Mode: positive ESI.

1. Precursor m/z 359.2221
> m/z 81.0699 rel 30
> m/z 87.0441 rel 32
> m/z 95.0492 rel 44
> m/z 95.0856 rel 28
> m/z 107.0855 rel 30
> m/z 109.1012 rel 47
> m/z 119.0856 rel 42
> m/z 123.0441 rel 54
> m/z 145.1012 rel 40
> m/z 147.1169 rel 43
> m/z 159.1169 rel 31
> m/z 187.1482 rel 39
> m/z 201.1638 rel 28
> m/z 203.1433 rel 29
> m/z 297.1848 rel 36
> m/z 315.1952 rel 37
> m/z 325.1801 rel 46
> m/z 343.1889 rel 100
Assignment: The ion is C22H31O4+. Likely class: Prenol lipids. Confidence 1.00. Eluted at 328 s.
Peak formulas, by exact mass: 325.1801: C21H25O3+ (CH6O lost); 315.1952: C20H27O3+ (C2H4O lost); 297.1848: C20H25O2+ (C2H6O2 lost); 203.1433: C14H19O+ (C8H12O3 lost); 201.1638: C15H21+ (C7H10O4 lost); 187.1482: C14H19+ (C8H12O4 lost); 159.1169: C12H15+; 147.1169: C11H15+; 145.1012: C11H13+; 123.0441: C7H7O2+; 119.0856: C9H11+; 109.1012: C8H13+; 107.0855: C8H11+; 95.0856: C7H11+; 95.0492: C6H7O+; 87.0441: C4H7O2+; 81.0699: C6H9+

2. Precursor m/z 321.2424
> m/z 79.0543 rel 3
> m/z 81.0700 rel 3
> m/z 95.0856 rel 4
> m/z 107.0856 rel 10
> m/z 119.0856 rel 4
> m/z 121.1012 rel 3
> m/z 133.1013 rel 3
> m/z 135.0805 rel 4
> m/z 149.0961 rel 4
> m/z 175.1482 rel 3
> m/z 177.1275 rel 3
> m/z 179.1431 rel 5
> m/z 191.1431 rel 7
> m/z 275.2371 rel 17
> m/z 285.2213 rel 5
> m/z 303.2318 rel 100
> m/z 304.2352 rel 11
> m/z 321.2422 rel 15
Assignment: Tentatively 12,15-Epoxy-13,14-dimethyloctadeca-12,14,16-trienoic acid, CC=Cc1oc(CCCCCCCCCCC(=O)O)c(C)c1C or a related isomer (C20H32O3, [M+H]+). Confidence 0.55. Eluted at 329 s.
Candidates for C20H32O3 [M+H]+, with the chance of each: 55% 12,15-Epoxy-13,14-dimethyloctadeca-12,14,16-trienoic acid, CC=Cc1oc(CCCCCCCCCCC(=O)O)c(C)c1C; 6% 6-Oxocativic acid, CC1=CC(=O)C2C(C)(C)CCCC2(C)C1CCC(C)CC(=O)O; 39% other
Peak formulas, by exact mass: 321.2422: precursor; 303.2318: C20H31O2+ (H2O lost); 285.2213: C20H29O+ (2 H2O lost); 275.2371: C19H31O+ (CH2O2 lost); 191.1431: C13H19O+ (C7H14O2 lost); 179.1431: C12H19O+ (C8H14O2 lost); 119.0856: C9H11+; 107.0856: C8H11+; 95.0856: C7H11+

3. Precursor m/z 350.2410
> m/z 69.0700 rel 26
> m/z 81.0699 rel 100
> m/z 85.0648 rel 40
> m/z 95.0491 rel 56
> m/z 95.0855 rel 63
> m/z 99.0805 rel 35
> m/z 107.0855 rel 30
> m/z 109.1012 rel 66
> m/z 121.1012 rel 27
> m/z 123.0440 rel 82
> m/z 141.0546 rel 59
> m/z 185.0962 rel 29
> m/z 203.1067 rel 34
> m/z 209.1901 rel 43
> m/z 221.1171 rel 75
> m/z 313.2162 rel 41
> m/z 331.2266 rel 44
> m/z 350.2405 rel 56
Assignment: Tentative composition C21H33O4+. What was isolated is the M+1 isotope of that ion. Confidence 0.79. Eluted at 330 s.

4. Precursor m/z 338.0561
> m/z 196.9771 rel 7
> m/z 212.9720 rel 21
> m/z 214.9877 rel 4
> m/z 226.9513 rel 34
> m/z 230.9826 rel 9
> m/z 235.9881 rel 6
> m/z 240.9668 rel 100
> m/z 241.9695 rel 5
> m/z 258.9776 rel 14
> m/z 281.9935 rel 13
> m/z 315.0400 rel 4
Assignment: Reads as inorganic or metal-containing ion. Confidence 0.80. Eluted at 334 s.

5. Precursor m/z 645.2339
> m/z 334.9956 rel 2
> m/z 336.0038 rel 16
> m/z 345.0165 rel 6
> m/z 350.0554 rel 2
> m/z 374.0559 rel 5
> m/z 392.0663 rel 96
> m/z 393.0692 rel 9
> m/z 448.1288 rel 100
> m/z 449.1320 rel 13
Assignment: Tentative composition C33H39O13+. What was isolated is the M+2 isotope of that ion. Eluted at 335 s.

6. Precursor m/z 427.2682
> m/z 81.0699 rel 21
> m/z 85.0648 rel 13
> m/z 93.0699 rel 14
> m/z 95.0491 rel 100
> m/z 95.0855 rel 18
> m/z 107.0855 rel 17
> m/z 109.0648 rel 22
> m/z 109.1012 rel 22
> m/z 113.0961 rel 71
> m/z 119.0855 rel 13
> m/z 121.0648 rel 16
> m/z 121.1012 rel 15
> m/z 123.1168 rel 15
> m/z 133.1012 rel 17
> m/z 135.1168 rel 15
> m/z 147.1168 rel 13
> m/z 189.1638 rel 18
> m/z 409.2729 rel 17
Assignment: Fragments with one fitting formula: 147.1168 C11H15+, 135.1168 C10H15+, 133.1012 C10H13+, 123.1168 C9H15+, 121.0648 C8H9O+, 119.0855 C9H11+, 113.0961 C7H13O+, 109.1012 C8H13+, 109.0648 C7H9O+, 107.0855 C8H11+, 95.0855 C7H11+, 95.0491 C6H7O+, 93.0699 C7H9+, 85.0648 C5H9O+, 81.0699 C6H9+. Ranked ion formulas (unconfirmed): C23H39O7+ (95% of fragment height). Eluted at 336 s.

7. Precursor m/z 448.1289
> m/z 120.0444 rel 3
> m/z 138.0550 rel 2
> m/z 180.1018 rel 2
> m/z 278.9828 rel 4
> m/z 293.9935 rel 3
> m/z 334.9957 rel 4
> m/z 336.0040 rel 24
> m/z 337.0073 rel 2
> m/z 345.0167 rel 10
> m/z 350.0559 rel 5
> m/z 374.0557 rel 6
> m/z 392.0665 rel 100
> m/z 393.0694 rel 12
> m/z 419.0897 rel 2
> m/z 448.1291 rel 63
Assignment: Reads as metal adduct ion. Confidence 0.50. Eluted at 339 s.

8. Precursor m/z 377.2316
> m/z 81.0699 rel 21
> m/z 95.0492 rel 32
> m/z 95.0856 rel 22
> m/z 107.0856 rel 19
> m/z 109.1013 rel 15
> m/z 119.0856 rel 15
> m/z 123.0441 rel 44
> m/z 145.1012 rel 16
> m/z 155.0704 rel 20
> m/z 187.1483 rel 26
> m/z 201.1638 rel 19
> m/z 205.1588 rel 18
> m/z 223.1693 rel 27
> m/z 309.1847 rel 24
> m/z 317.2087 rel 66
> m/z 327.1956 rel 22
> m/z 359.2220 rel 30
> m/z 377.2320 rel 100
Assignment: Tentative composition C22H33O5+. Confidence 0.63. Eluted at 349 s.
Peak formulas, by exact mass: 377.2320: precursor; 359.2220: C22H31O4+ (H2O lost); 327.1956: C21H27O3+ (CH6O2 lost); 309.1847: C21H25O2+ (CH8O3 lost); 223.1693: C14H23O2+ (C8H10O3 lost); 205.1588: C14H21O+ (C8H12O4 lost); 201.1638: C15H21+ (C7H12O5 lost); 187.1483: C14H19+ (C8H14O5 lost); 155.0704: C8H11O3+; 145.1012: C11H13+; 123.0441: C7H7O2+; 119.0856: C9H11+; 109.1013: C8H13+; 107.0856: C8H11+; 95.0856: C7H11+; 95.0492: C6H7O+; 81.0699: C6H9+

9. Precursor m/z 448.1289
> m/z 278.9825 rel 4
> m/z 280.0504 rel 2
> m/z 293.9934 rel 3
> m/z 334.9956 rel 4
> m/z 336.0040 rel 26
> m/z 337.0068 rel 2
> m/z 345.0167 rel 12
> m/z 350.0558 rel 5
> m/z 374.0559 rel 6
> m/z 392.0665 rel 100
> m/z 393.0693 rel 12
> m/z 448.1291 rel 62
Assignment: Reads as metal adduct ion. Confidence 0.50. Eluted at 350 s.

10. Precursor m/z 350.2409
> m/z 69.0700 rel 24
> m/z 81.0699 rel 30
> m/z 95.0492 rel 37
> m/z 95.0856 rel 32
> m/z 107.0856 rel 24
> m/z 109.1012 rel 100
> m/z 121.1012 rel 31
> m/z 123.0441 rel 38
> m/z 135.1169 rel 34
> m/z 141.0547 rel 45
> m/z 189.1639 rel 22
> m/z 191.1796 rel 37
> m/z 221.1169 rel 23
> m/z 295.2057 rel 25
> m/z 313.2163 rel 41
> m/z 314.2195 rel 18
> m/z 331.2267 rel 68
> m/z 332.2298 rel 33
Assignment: Tentative composition C21H33O4+. What was isolated is the M+1 isotope of that ion. Confidence 0.86. Eluted at 354 s.

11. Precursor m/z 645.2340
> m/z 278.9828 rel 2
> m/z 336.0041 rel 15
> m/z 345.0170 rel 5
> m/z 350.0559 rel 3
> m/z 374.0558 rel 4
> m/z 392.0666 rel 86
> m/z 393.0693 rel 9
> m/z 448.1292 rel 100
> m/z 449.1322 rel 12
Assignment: Tentative composition C33H39O13+. What was isolated is the M+2 isotope of that ion. Eluted at 357 s.

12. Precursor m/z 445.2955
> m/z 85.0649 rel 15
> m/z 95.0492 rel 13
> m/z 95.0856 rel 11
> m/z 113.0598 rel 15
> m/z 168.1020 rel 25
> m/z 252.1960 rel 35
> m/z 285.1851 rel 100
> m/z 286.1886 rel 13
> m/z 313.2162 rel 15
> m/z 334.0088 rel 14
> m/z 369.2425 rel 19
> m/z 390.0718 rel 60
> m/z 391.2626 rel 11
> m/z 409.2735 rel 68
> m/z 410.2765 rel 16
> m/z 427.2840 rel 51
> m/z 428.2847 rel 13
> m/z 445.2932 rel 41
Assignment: Ion C27H41O5+, likely [M+H]+ of C27H40O5; structure open. Likely class: Steroids and steroid derivatives. Confidence 0.78. Eluted at 357 s.
Peak formulas, by exact mass: 445.2932: precursor; 427.2840: C27H39O4+ (H2O lost); 409.2735: C27H37O3+ (2 H2O lost); 391.2626: C27H35O2+ (3 H2O lost); 369.2425: C24H33O3+ (C3H8O2 lost); 313.2162: C21H29O2+ (C6H12O3 lost); 285.1851: C19H25O2+ (C8H16O3 lost); 113.0598: C6H9O2+; 95.0856: C7H11+; 95.0492: C6H7O+; 85.0649: C5H9O+

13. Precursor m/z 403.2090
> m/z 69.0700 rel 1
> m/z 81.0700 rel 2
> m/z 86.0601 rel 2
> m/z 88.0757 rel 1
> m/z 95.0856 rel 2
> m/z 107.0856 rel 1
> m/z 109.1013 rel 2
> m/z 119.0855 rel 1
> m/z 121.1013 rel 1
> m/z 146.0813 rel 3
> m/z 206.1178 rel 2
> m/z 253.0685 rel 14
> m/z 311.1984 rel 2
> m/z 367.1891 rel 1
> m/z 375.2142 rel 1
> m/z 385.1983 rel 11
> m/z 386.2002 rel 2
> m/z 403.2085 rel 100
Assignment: Ion C21H32NaO6+, likely [M+Na]+ of C21H32O6; structure open. A better scan would help confirm this. Confidence 0.87. Eluted at 359 s.
Peak formulas, by exact mass: 403.2085: precursor; 385.1983: C21H30NaO5+ (H2O lost); 375.2142: C20H32NaO5+ (CO lost); 311.1984: C19H28NaO2+ (C2H4O4 lost); 253.0685: C10H14NaO6+ (C11H18 lost); 119.0855: C9H11+; 109.1013: C8H13+; 107.0856: C8H11+; 95.0856: C7H11+; 81.0700: C6H9+; 69.0700: C5H9+

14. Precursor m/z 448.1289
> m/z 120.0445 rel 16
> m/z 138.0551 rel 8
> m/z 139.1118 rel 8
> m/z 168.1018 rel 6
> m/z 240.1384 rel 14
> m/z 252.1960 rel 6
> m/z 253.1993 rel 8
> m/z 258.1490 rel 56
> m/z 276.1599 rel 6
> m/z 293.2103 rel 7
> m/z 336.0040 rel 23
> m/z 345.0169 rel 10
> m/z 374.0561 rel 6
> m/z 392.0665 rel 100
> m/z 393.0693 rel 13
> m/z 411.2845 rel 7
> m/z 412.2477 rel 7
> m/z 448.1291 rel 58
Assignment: Precursor loses C4H8 to 392.0665. Ranked ion formulas (unconfirmed): C18H28NO8P2+ (77% of fragment height). If C18H28NO8P2+: fragment formulas: 392.0665 C14H20NO8P2+, 374.0561 C14H18NO7P2+, 336.0040 C10H12NO8P2+, 276.1599 C16H22NO3+, 258.1490 C16H20NO2+, 252.1960 C15H26NO2+, 240.1384 C16H18NO+, 168.1018 C9H14NO2+, 139.1118 C9H15O+, 138.0551 C7H8NO2+, 120.0445 C7H6NO+. Eluted at 361 s.

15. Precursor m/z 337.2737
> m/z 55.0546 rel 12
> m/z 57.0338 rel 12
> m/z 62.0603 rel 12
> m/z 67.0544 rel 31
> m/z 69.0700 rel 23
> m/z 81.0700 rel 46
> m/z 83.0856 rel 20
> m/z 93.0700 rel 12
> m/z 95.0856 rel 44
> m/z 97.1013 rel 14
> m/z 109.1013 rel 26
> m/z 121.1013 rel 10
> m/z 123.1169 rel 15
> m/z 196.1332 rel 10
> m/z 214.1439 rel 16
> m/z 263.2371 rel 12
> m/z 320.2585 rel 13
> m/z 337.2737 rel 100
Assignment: Likely the lipid MG 18:2 (C21H38O4, [M+H-H2O]+). Confidence 0.89. Eluted at 362 s.
Peak formulas, by exact mass: 337.2737: precursor; 263.2371: C18H31O+ (C3H6O2 lost); 123.1169: C9H15+; 109.1013: C8H13+; 97.1013: C7H13+; 95.0856: C7H11+; 93.0700: C7H9+; 83.0856: C6H11+; 81.0700: C6H9+; 69.0700: C5H9+; 67.0544: C5H7+; 57.0338: C3H5O+; 55.0546: C4H7+

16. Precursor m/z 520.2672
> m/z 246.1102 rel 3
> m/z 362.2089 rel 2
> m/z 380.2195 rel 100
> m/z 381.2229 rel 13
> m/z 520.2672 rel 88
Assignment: Ion C29H39NNaO6+, likely [M+Na]+ of C29H39NO6; structure open. Confidence 0.83. Eluted at 364 s.
Peak formulas, by exact mass: 520.2672: precursor; 380.2195: C22H31NNaO3+ (C7H8O3 lost)

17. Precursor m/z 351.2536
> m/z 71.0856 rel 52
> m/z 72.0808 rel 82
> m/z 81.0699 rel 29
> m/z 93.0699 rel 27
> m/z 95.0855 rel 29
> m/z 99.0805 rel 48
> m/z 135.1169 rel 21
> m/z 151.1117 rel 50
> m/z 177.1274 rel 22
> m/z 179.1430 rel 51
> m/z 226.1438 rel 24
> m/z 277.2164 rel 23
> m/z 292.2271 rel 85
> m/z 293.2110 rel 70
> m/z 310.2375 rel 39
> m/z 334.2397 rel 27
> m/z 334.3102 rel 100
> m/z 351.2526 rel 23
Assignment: The ion is C21H35O4+. A better scan would help confirm this. Confidence 0.93. Eluted at 371 s.
Peak formulas, by exact mass: 351.2526: precursor; 293.2110: C18H29O3+ (C3H6O lost); 277.2164: C18H29O2+ (C3H6O2 lost); 179.1430: C12H19O+ (C9H16O3 lost); 177.1274: C12H17O+ (C9H18O3 lost); 151.1117: C10H15O+; 135.1169: C10H15+; 99.0805: C6H11O+; 95.0855: C7H11+; 93.0699: C7H9+; 81.0699: C6H9+; 71.0856: C5H11+

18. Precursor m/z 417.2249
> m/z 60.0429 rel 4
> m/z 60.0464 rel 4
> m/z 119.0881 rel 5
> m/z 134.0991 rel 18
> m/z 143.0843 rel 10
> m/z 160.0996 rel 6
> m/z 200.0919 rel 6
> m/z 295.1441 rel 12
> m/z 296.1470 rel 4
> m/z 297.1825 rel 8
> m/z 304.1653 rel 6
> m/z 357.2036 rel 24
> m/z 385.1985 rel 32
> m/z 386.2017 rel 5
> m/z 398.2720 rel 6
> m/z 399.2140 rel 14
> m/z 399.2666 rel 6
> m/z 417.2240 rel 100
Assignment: The ion is C22H34NaO6+. A better scan would help confirm this. Eluted at 373 s.

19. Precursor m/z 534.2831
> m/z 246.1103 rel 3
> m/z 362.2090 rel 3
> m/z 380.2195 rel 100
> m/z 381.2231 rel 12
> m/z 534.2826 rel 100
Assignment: Tentative composition C30H41NNaO6+. Confidence 0.64. Eluted at 377 s.
Peak formulas, by exact mass: 534.2826: precursor; 380.2195: C22H31NNaO3+ (C8H10O3 lost)

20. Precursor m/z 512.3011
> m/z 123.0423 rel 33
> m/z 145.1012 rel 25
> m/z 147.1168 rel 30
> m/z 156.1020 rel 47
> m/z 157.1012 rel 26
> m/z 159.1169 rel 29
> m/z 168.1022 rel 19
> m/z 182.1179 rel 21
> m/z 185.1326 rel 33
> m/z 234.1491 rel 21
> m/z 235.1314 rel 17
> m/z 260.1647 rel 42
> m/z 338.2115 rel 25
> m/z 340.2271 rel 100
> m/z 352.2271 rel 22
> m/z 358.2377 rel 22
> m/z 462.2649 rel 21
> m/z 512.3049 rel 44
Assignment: Tentative composition C30H42NO6+. Confidence 0.76. Eluted at 378 s.
Peak formulas, by exact mass: 512.3049: precursor; 462.2649: C29H36NO4+ (CH6O2 lost); 358.2377: C22H32NO3+ (C8H10O3 lost); 352.2271: C23H30NO2+ (C7H12O4 lost); 340.2271: C22H30NO2+ (C8H12O4 lost); 338.2115: C22H28NO2+ (C8H14O4 lost); 260.1647: C16H22NO2+; 234.1491: C14H20NO2+; 185.1326: C14H17+; 182.1179: C10H16NO2+; 168.1022: C9H14NO2+; 159.1169: C12H15+; 157.1012: C12H13+; 156.1020: C8H14NO2+; 147.1168: C11H15+; 145.1012: C11H13+

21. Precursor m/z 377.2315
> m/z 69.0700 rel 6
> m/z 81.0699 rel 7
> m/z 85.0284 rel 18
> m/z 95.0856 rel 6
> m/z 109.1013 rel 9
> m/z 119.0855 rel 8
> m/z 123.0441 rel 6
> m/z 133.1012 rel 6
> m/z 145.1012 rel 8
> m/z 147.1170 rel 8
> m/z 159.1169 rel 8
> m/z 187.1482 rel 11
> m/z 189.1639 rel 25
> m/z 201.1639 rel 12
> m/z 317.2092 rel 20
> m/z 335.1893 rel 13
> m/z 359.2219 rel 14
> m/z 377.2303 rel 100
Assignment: Tentative composition C22H33O5+. Confidence 0.55. Eluted at 379 s.
Peak formulas, by exact mass: 377.2303: precursor; 359.2219: C22H31O4+ (H2O lost); 201.1639: C15H21+ (C7H12O5 lost); 189.1639: C14H21+ (C8H12O5 lost); 187.1482: C14H19+ (C8H14O5 lost); 159.1169: C12H15+; 147.1170: C11H15+; 145.1012: C11H13+; 133.1012: C10H13+; 123.0441: C7H7O2+; 119.0855: C9H11+; 109.1013: C8H13+; 95.0856: C7H11+; 85.0284: C4H5O2+; 81.0699: C6H9+; 69.0700: C5H9+

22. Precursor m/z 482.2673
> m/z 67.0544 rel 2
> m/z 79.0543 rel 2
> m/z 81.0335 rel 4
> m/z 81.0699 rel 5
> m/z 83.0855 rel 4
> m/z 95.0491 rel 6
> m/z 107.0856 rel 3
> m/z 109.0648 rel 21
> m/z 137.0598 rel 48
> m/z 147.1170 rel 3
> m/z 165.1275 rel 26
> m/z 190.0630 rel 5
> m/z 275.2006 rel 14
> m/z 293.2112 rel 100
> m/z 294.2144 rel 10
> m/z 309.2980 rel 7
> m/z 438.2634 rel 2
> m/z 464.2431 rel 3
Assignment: Fragments with one fitting formula: 165.1275 C11H17O+, 109.0648 C7H9O+, 95.0491 C6H7O+, 81.0699 C6H9+. Eluted at 380 s.

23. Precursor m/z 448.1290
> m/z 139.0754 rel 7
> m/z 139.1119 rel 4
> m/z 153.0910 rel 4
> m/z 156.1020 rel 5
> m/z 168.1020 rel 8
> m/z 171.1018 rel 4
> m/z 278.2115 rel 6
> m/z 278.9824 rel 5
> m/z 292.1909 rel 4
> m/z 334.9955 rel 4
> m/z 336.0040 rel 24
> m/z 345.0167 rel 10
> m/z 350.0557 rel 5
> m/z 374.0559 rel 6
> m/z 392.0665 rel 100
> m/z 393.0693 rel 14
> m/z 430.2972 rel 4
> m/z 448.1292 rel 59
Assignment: Reads as metal adduct ion. Confidence 0.50. Eluted at 382 s.

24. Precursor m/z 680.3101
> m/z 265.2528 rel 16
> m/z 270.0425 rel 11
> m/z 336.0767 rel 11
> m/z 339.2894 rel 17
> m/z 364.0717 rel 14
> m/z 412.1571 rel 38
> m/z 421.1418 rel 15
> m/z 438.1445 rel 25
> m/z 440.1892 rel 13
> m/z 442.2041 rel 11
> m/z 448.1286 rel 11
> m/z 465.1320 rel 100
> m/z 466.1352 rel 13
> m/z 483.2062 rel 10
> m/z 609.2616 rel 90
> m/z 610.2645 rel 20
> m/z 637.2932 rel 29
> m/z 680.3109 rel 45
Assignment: No annotation. Eluted at 388 s.

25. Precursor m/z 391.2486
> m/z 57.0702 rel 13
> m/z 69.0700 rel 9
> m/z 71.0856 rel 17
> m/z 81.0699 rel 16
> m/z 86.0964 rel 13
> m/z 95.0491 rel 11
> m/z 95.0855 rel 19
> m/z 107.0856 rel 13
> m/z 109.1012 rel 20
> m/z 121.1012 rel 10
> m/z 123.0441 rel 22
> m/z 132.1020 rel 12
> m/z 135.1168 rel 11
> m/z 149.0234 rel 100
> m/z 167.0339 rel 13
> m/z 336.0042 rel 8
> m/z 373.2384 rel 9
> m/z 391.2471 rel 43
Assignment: Fragments with one fitting formula: 135.1168 C10H15+, 132.1020 C6H14NO2+, 123.0441 C7H7O2+, 109.1012 C8H13+, 107.0856 C8H11+, 95.0855 C7H11+, 95.0491 C6H7O+, 86.0964 C5H12N+, 81.0699 C6H9+, 71.0856 C5H11+, 69.0700 C5H9+, 57.0702 C4H9+. Eluted at 389 s.

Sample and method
Species: Alternaria
Instrument: Q Exactive
Preparation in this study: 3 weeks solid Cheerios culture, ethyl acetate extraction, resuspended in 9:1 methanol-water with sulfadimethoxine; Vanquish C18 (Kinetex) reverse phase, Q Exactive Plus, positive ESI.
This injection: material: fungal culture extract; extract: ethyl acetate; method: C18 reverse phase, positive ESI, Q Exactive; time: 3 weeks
Dataset: Chemical and Genetic Fungal Diversity
Tags: LCMS, ALTERNARIA
